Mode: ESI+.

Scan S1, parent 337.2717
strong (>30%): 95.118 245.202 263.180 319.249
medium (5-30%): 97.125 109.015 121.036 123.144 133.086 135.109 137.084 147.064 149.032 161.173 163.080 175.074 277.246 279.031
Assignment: Composition C21H37O3+; not identified further. This scan alone may not settle the call. Some main peaks are unassigned, so the spectrum may be mixed. Elutes at 36.1 min.

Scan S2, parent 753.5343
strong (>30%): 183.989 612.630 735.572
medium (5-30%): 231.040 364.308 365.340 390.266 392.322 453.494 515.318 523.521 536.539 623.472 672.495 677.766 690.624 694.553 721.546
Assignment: Ion formula probably C38H78N2O10P+. Elutes at 36.6 min.

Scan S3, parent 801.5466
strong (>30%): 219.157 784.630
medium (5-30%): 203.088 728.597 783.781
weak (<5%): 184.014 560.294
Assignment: Ion formula probably C48H73N4O6+. Another ion of the same compound would help confirm this. Elutes at 36.8 min.
Assigned peaks: 219.157 C11H23O4+

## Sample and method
Organism: Mus musculus
Instrument: LTQ Orbitrap Velos
Sample metadata: time: 7 days; method: lipidomics LC-MS/MS positive mode, LTQ Orbitrap Velos; material: lung
Dataset: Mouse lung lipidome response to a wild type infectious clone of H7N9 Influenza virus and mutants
